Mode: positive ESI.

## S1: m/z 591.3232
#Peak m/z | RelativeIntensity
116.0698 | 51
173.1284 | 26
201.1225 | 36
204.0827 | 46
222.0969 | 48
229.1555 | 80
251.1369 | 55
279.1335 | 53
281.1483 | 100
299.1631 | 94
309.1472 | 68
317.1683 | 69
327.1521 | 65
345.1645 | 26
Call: C26H47N4O11+; most likely C26H46N4O11 as [M+H]+. No structure assigned. RT = 3.6 min.
Peak formulas, by exact mass: 345.1645 C15H25N2O7+; 309.1472 C20H21O3+; 299.1631 C19H23O3+; 281.1483 C14H21N2O4+; 279.1335 C14H19N2O4+; 229.1555 C11H21N2O3+; 222.0969 C8H16NO6+; 201.1225 C9H17N2O3+; 173.1284 C8H17N2O2+; 116.0698 C5H10NO2+

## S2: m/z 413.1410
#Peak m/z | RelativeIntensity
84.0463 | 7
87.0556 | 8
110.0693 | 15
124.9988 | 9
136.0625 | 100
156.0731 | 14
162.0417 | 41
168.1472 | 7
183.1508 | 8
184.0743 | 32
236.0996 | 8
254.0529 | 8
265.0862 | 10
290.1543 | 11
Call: Small ions: 87.0556 C3H7N2O+. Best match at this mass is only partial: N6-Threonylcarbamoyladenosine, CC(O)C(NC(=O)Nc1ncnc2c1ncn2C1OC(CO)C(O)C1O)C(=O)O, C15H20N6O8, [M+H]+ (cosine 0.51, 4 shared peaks). RT = 2.9 min

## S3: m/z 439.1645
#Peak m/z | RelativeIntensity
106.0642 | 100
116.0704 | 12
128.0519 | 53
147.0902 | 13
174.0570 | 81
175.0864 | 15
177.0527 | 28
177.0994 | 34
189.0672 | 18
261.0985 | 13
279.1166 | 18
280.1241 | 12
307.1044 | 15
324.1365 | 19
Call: C19H27N4O6S+; most likely C19H26N4O6S as [M+H]+. No structure assigned. This scan alone may not settle the call. RT = 3.1 min.
Peak formulas, by exact mass: 324.1365 C15H22N3O3S+; 280.1241 C14H20N2O2S+•; 279.1166 C14H19N2O2S+; 261.0985 C12H13N4O3+; 177.0527 C8H7N3O2+•; 175.0864 C10H11N2O+; 128.0519 C6H10NS+; 116.0704 C5H10NO2+; 106.0642 C7H8N+

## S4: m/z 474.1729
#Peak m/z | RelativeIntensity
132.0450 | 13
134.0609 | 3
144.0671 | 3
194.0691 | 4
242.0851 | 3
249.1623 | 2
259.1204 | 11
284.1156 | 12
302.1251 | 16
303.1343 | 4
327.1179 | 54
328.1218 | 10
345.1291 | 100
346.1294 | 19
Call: Likely Folinic acid, Nc1nc(=O)c2c([nH]1)NCC(CNc1ccc(C(=O)NC(CCC(=O)O)C(=O)O)cc1)N2C=O (C20H23N7O7, [M+H]+). Class: Carboxylic acids and derivatives. RT = 2.6 min.
Peak formulas, by exact mass: 345.1291 C15H17N6O4+; 302.1251 C14H16N5O3+; 284.1156 C16H16N2O3+•; 259.1204 C15H17NO3+•; 132.0450 C8H6NO+
Structure candidates for C20H23N7O7 [M+H]+, most likely first: Folinic acid, Nc1nc(=O)c2c([nH]1)NCC(CNc1ccc(C(=O)NC(CCC(=O)O)C(=O)O)cc1)N2C=O 0.73; CN1C(=O)c2nc(N)nc(=O)n2CC1CNc1ccc(C(=O)NC(CCC(=O)O)C(=O)O)cc1 0.05; 10-Formyltetrahydrofolate, Nc1nc2c(c(=O)[nH]1)NC(CN(C=O)c1ccc(C(=O)NC(CCC(=O)O)C(=O)O)cc1)CN2 0.03; none of these 0.19

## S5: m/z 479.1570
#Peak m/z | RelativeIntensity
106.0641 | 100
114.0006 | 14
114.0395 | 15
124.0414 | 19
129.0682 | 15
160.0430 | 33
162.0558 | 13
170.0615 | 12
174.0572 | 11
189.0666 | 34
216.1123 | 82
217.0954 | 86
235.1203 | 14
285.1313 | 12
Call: [M+NH4]+ of C21H23N3O7S; probably Lenampicillin, Cc1oc(=O)oc1COC(=O)C1N2C(=O)C(NC(=O)C(N)c3ccccc3)C2SC1(C)C or a near isomer. This scan alone may not settle the call. RT = 3.4 min.
Peak formulas, by exact mass: 235.1203 C13H17NO3+•; 216.1123 C12H14N3O+; 174.0572 C7H12NO2S+; 170.0615 C6H10N4S+•; 160.0430 C6H10NO2S+; 114.0006 C4H4NOS+; 106.0641 C7H8N+
Structure candidates for C21H23N3O7S [M+NH4]+, most likely first: Lenampicillin, Cc1oc(=O)oc1COC(=O)C1N2C(=O)C(NC(=O)C(N)c3ccccc3)C2SC1(C)C 0.40; none of these 0.60

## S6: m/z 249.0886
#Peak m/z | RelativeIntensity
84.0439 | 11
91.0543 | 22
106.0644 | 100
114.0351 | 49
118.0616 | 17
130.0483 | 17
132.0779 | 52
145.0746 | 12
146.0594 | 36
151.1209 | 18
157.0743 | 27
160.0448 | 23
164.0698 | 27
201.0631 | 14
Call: Small ions: 106.0644 C7H8N+, 91.0543 C7H7+, 84.0439 C4H6NO+. Often a marker: 91.0543 (benzyl or tropylium); isomers are possible. RT = 3.0 min

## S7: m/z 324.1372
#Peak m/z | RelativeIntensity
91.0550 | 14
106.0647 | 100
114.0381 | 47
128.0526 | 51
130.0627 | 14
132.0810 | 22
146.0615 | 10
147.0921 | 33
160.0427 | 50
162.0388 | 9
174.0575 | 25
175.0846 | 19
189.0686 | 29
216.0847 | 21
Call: Likely CC1(C)SC(CNC(=O)C(N)c2ccccc2)NC1C(=O)O (C15H21N3O3S, [M+H]+). RT = 2.6 min.
Peak formulas, by exact mass: 216.0847 C13H14NS+; 189.0686 C7H13N2O2S+ (piece *NCC1NC(C(=O)O)C(C)(C)S1); 174.0575 C7H12NO2S+ (piece *CC1NC(C(=O)O)C(C)(C)S1); 160.0427 C6H10NO2S+ (piece *C1NC(C(=O)O)C(C)(C)S1); 147.0921 C9H11N2+; 132.0810 C9H10N+; 128.0526 C6H10NS+; 106.0647 C7H8N+ (piece *C(N)c1ccccc1); 91.0550 C7H7+ benzyl/tropylium
Structure candidates for C15H21N3O3S [M+H]+, most likely first: CC1(C)SC(CNC(=O)C(N)c2ccccc2)NC1C(=O)O 0.76; none of these 0.24

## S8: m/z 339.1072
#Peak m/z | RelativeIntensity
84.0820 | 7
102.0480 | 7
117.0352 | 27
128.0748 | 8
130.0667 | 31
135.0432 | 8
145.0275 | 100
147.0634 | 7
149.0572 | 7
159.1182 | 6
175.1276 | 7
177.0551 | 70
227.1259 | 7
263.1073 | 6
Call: C16H19O8+; most likely C16H18O8 as [M+H]+. No structure assigned. Class: Cinnamic acids and derivatives. RT = 3.0 min.
Peak formulas, by exact mass: 177.0551 C10H9O3+; 145.0275 C9H5O2+; 135.0432 C8H7O2+
Structure candidates for C16H20O9 [M+H-H2O]+, most likely first: 6-O-Feruloylglucose, COc1cc(C=CC(=O)OCC(O)C(O)C(O)C(O)C=O)ccc1O 0.10; none of these 0.90

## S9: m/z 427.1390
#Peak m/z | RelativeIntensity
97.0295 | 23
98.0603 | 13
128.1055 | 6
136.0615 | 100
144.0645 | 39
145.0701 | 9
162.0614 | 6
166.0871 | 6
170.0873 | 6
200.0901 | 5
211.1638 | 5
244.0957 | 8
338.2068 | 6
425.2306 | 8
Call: Ion formula probably C16H23N6O6S+. RT = 2.6 min.
Peak formulas, by exact mass: 144.0645 C6H10NO3+; 136.0615 C5H6N5+; 98.0603 C5H8NO+

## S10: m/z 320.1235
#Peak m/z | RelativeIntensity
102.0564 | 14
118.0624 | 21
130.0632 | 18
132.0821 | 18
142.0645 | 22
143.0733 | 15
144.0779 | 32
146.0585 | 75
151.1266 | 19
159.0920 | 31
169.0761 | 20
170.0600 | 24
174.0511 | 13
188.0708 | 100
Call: [M+H]+ of C15H17N3O5; a weak lead is O=C(CCC(=O)NC(Cc1c[nH]c2ccccc12)C(=O)O)NO or something close to it. Class: Carboxylic acids and derivatives. RT = 3.0 min.
Peak formulas, by exact mass: 188.0708 C11H10NO2+; 174.0511 C5H8N3O4+; 170.0600 C11H8NO+; 169.0761 C11H9N2+; 159.0920 C10H11N2+; 143.0733 C10H9N+•; 142.0645 C10H8N+
Structure candidates for C15H17N3O5 [M+H]+, most likely first: O=C(CCC(=O)NC(Cc1c[nH]c2ccccc12)C(=O)O)NO 0.21; aspartyltryptophan, NC(CC(=O)O)C(=O)NC(Cc1c[nH]c2ccccc12)C(=O)O 0.09; NC(CC(=O)NC(Cc1c[nH]c2ccccc12)C(=O)O)C(=O)O 0.08; Tryptophyl-Aspartate, NC(Cc1c[nH]c2ccccc12)C(=O)NC(CC(=O)O)C(=O)O 0.07; COC(=O)NCC(=O)NC(Cc1c[nH]c2ccccc12)C(=O)O 0.04; none of these 0.51

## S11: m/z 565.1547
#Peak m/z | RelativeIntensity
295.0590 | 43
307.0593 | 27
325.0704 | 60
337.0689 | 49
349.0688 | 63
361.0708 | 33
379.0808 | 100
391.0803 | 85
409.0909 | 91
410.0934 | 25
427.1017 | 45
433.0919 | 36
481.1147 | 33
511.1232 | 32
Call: Ion formula C26H29O14+; adduct and structure open. RT = 3.4 min

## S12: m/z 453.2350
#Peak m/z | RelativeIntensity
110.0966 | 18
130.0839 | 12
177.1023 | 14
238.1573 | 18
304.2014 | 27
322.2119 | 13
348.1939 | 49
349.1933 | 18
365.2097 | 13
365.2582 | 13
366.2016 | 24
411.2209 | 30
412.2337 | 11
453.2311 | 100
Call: Ion formula probably C21H33N4O7+. This scan alone may not settle the call. RT = 2.9 min.
Peak formulas, by exact mass: 453.2311 C21H33N4O7+ precursor; 366.2016 C18H28N3O5+ (loss of C3H5NO2); 322.2119 C17H28N3O3+; 304.2014 C17H26N3O2+; 177.1023 C10H13N2O+; 110.0966 C7H12N+

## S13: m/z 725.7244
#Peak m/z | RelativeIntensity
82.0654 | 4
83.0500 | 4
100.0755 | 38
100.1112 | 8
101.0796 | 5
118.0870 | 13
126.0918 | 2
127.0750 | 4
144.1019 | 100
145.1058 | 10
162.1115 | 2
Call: Small ions: 144.1019 C7H14NO2+, 100.1112 C6H14N+, 100.0755 C5H10NO+. RT = 3.0 min

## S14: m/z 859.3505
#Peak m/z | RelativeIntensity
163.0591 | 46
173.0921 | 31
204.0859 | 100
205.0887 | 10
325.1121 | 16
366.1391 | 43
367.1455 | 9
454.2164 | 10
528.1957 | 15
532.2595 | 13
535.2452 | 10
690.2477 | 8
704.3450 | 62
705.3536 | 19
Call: Small ions: 173.0921 C7H13N2O3+. RT = 2.5 min

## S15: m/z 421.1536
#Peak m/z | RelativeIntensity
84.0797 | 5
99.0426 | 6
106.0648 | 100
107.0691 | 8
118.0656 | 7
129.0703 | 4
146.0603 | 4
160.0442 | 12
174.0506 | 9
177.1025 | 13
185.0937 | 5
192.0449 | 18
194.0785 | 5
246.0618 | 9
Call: [M+H]+ of C19H24N4O5S; a weak lead is CC(N)C(=O)NC(C(=O)NC1C(=O)N2C1SC(C)(C)C2C(=O)O)c1ccccc1 or something close to it. RT = 3.6 min.
Peak formulas, by exact mass: 177.1025 C10H13N2O+; 174.0506 C5H8N3O4+; 146.0603 C9H8NO+; 129.0703 C10H9+; 118.0656 C8H8N+; 106.0648 C7H8N+; 84.0797 C5H10N+
Structure candidates for C19H24N4O5S [M+H]+, most likely first: CC(N)C(=O)NC(C(=O)NC1C(=O)N2C1SC(C)(C)C2C(=O)O)c1ccccc1 0.40; none of these 0.60

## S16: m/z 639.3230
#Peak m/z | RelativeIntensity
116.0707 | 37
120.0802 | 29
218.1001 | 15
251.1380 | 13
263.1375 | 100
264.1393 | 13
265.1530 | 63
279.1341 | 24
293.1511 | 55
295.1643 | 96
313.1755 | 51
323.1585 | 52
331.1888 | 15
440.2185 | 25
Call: Ion formula probably C30H47N4O11+. RT = 3.5 min.
Peak formulas, by exact mass: 440.2185 C26H32O6+•; 331.1888 C20H27O4+; 323.1585 C16H23N2O5+; 313.1755 C15H25N2O5+; 295.1643 C15H23N2O4+; 293.1511 C18H19N3O+•; 279.1341 C14H19N2O4+; 265.1530 C14H21N2O3+; 263.1375 C14H19N2O3+; 251.1380 C13H19N2O3+; 120.0802 C8H10N+; 116.0707 C5H10NO2+
Structure candidates for C30H46N4O11 [M+H]+, most likely first: CC(C)CC(NC(=O)C(NCC(=O)C(O)C(O)C(O)CO)C(C)O)C(=O)NC(Cc1ccccc1)C(=O)N1CCCC1C(=O)O (in silico) 0.14; none of these 0.86

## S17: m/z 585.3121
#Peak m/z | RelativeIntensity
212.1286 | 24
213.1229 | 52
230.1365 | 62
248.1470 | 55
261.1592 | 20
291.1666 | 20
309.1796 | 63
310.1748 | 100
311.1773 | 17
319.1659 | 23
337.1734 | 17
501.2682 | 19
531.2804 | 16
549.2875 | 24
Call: C27H45N4O10+; most likely C27H44N4O10 as [M+H]+. No structure assigned. RT = 2.9 min.
Peak formulas, by exact mass: 531.2804 C27H39N4O7+ (loss of 3 H2O); 319.1659 C17H23N2O4+; 310.1748 C15H24N3O4+; 309.1796 C16H25N2O4+; 291.1666 C11H23N4O5+; 261.1592 C15H21N2O2+; 213.1229 C10H17N2O3+; 212.1286 C11H18NO3+
Structure candidates for C27H44N4O10 [M+H]+, most likely first: CC(C)CC(NCC(=O)C(O)C(O)C(O)CO)C(=O)N1CCCC1C(=O)N1CCCC1C(=O)N1CCCC1C(=O)O (in silico) 0.11; CCC(C)C(NCC(=O)C(O)C(O)C(O)CO)C(=O)N1CCCC1C(=O)N1CCCC1C(=O)N1CCCC1C(=O)O (in silico) 0.03; none of these 0.86

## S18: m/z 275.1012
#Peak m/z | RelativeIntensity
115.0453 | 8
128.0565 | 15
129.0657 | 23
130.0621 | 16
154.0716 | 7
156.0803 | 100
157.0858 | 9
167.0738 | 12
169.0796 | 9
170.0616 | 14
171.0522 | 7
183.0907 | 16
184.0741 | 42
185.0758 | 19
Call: Small ions: 156.0803 C11H10N+, 129.0657 C5H9N2O2+. RT = 3.2 min

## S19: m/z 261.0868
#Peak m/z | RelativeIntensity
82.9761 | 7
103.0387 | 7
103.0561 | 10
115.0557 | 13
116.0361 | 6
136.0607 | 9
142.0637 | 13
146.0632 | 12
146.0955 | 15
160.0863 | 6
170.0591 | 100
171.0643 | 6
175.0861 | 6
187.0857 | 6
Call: Ion formula probably C13H13N2O4+. RT = 2.8 min.
Peak formulas, by exact mass: 187.0857 C11H11N2O+ (loss of C2H2O3); 175.0861 C10H11N2O+ (loss of C3H2O3); 170.0591 C11H8NO+ (loss of C2H5NO3); 146.0955 C10H12N+; 103.0387 C4H7O3+
Structure candidates for C13H12N2O4 [M+H]+, most likely first: O=C(O)C1Cc2c([nH]c3ccccc23)C(C(=O)O)N1 0.18; none of these 0.82

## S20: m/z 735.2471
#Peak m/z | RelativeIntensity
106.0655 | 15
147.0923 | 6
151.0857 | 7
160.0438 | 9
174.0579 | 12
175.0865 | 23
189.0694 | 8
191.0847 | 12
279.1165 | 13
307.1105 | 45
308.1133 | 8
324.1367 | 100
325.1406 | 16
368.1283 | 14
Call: Ion formula probably C32H43N6O10S2+. RT = 2.6 min.
Peak formulas, by exact mass: 175.0865 C10H11N2O+; 174.0579 C7H12NO2S+; 151.0857 C8H11N2O+; 147.0923 C9H11N2+; 106.0655 C7H8N+
Structure candidates for C16H21N3O5S [2M+H]+, most likely first: CC1(C)SC(C(NC(=O)C(N)c2ccccc2)C(=O)O)NC1C(=O)O 0.30; none of these 0.70

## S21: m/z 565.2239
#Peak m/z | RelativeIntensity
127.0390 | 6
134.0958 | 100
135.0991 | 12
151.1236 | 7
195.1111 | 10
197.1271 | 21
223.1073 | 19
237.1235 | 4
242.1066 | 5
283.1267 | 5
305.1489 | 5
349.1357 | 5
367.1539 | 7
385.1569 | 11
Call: Small ions: 151.1236 C9H15N2+, 134.0958 C9H12N+, 127.0390 C6H7O3+. RT = 2.7 min

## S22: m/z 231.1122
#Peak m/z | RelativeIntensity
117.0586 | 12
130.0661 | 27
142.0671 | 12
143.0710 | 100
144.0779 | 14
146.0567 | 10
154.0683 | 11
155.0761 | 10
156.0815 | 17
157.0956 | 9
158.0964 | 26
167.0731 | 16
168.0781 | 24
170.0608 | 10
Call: Ion formula C13H15N2O2+; adduct and structure open. This scan alone may not settle the call. Some main peaks are unassigned, so the spectrum may be mixed. RT = 3.0 min

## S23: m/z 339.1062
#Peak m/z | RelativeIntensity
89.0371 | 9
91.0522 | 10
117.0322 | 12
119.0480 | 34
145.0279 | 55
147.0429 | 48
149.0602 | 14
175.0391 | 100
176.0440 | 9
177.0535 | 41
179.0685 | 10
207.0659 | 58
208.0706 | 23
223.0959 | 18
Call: Losses from the precursor: C6H10O5 to 177.0535. Tentative formulas, best first: C10H20N4O7P+ (score 0.20, explains 84%). RT = 3.3 min

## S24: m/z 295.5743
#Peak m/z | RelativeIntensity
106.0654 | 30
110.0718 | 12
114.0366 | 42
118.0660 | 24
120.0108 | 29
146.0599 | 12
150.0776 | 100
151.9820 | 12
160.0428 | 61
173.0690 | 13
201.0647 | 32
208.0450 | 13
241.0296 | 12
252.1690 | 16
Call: Unassigned. RT = 2.9 min

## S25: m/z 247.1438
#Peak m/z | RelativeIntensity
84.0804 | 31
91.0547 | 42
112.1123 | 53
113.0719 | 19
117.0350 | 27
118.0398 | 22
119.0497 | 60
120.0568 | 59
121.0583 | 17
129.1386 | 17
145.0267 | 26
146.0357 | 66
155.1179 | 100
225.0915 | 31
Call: Ion formula probably C14H19N2O2+. This spectrum alone may not be enough to confirm it. RT = 3.4 min.
Peak formulas, by exact mass: 155.1179 C8H15N2O+ (loss of C6H4O); 146.0357 C9H6O2+•; 120.0568 C8H8O+•; 119.0497 C8H7O+; 112.1123 C7H14N+; 91.0547 C7H7+; 84.0804 C5H10N+

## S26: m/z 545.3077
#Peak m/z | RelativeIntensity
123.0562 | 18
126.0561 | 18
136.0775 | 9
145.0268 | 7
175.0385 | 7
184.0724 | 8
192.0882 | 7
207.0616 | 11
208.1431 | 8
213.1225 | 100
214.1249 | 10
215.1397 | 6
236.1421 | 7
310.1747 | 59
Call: C27H41N6O6+; most likely C27H40N6O6 as [M+H]+. No structure assigned. This scan alone may not settle the call. RT = 3.2 min.
Peak formulas, by exact mass: 310.1747 C15H24N3O4+; 236.1421 C17H18N+; 215.1397 C10H19N2O3+; 213.1225 C10H17N2O3+; 192.0882 C8H10N5O+; 175.0385 C10H7O3+

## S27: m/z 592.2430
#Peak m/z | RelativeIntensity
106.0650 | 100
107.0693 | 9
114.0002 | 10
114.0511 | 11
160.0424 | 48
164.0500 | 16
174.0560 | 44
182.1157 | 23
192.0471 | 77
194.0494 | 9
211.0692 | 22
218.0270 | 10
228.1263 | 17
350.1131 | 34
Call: Small ions: 106.0650 C7H8N+. RT = 3.1 min

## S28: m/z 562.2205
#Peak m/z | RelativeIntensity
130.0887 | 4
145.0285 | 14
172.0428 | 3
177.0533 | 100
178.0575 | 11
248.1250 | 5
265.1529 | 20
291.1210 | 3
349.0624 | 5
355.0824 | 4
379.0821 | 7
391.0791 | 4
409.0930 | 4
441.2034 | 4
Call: C27H36N3O8S+; most likely C27H35N3O8S as [M+H]+. No structure assigned. Class: Cinnamic acids and derivatives. RT = 3.5 min.
Peak formulas, by exact mass: 177.0533 C8H7N3O2+•; 145.0285 C9H5O2+
Structure candidates for C27H35N3O8S [M+H]+, most likely first: COc1cc(C=CC(=O)NCCCCNC(=O)CC(SCC(N)C(=O)O)c2ccc(O)c(OC)c2)ccc1O (in silico) 0.17; none of these 0.83

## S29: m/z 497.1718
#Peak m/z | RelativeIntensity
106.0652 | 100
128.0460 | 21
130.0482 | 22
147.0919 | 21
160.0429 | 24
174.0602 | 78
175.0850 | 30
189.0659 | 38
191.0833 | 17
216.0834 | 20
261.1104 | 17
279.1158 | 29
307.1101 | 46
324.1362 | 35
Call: Probably not a sample metabolite as such: calcium adduct ion, CaC17H35N3O9S+. RT = 3.0 min

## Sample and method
Species: Mus musculus
Instrument: maXis
Preparation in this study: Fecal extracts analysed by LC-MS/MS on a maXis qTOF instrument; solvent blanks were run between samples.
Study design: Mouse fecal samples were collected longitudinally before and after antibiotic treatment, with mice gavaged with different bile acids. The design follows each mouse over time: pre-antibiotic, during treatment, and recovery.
Time: week 2, t=0
Treatment: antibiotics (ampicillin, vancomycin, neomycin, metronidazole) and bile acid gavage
Material: feces
Method: maXis qTOF, LC-MS/MS
Study: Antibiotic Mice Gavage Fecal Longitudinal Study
